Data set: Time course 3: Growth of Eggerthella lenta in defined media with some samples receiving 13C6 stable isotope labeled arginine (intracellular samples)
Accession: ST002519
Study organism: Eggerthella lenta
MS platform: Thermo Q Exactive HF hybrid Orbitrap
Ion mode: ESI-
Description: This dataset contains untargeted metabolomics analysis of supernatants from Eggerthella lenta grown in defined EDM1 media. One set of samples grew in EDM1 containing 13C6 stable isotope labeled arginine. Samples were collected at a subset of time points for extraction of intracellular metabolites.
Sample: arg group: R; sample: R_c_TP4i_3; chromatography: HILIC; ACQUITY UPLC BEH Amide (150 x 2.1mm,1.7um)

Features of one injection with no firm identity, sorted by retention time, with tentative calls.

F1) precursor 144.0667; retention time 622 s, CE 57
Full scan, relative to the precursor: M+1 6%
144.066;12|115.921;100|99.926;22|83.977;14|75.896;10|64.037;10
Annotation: Composition C6H10NO3-; not identified further. This scan alone may not settle the call. Much of the strong signal is not assigned to this ion.

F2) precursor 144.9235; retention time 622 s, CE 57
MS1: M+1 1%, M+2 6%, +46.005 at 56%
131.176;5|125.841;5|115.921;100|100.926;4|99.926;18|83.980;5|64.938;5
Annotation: Likely inorganic or metal-containing ion.

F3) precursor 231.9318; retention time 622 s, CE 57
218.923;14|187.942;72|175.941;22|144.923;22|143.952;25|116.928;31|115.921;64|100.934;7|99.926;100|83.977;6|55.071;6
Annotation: Likely inorganic or metal-containing ion.

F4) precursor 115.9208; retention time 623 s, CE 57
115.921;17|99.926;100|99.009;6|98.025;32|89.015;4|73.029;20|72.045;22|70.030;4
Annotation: No annotation.

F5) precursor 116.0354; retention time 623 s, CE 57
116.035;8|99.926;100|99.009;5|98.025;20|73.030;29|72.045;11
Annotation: Composition C4H6NO3-; not identified further. Much of the strong signal is not assigned to this ion. The spectrum may be mixed.

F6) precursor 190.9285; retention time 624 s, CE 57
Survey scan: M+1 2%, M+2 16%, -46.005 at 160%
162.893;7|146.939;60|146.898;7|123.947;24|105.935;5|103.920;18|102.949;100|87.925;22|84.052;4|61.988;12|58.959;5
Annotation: Likely inorganic or metal-containing ion.

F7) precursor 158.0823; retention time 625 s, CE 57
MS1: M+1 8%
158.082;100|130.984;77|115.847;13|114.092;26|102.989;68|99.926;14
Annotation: Tentative composition C7H12NO3-. This scan alone may not settle the call. Much of the strong signal is not assigned to this ion.

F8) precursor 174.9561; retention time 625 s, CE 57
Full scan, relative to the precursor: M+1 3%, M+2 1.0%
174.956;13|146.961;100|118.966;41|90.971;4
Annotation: Likely calcium adduct ion: CaC3H3O6-.

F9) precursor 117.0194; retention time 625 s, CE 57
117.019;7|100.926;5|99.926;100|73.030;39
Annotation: Likely Succinic acid, O=C(O)CCC(=O)O (C4H6O4, [M-H]-). The spectrum may be mixed.

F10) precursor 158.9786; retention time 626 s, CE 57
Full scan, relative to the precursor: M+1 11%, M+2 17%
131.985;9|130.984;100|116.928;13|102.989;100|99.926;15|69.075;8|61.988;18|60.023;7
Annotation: Likely magnesium adduct ion: MgC3H3O6-.

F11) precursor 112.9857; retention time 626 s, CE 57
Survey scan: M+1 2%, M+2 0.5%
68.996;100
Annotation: Likely Trifluoroacetic acid, O=C(O)C(F)(F)F (C2HF3O2, [M-H]-). Class: Carboxylic acids and derivatives.
Ranked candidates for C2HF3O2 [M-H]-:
- Trifluoroacetic acid, O=C(O)C(F)(F)F: 76%
- not listed: 24%
Peak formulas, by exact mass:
- 68.996 = CF3- (CO2 lost)

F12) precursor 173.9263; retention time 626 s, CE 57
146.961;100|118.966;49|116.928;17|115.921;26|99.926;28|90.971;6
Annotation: Likely inorganic or metal-containing ion.

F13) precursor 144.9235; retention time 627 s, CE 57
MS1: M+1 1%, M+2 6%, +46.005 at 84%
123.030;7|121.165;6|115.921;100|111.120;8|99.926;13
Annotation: Likely inorganic or metal-containing ion.

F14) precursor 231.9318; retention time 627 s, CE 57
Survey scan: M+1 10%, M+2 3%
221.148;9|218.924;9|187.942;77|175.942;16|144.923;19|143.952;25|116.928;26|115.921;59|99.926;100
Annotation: Likely inorganic or metal-containing ion.

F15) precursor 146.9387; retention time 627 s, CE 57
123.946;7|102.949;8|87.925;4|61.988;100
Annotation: Likely inorganic or metal-containing ion. The spectrum may be mixed.

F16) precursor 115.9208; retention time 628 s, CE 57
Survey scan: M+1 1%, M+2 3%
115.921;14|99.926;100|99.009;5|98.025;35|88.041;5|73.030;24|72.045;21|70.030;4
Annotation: Not annotated.

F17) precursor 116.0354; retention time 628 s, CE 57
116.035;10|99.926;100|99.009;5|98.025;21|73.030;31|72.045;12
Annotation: Composition C4H6NO3-; not identified further. Much of the strong signal is not assigned to this ion. The spectrum may be mixed.

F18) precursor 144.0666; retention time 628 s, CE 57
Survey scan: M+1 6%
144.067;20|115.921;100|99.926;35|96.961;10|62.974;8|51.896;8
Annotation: Tentative composition C6H10NO3-. This scan alone may not settle the call. Much of the strong signal is not assigned to this ion.

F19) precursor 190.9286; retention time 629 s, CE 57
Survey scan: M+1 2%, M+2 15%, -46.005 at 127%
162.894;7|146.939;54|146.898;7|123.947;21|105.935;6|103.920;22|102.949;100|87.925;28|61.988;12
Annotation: Likely inorganic or metal-containing ion.
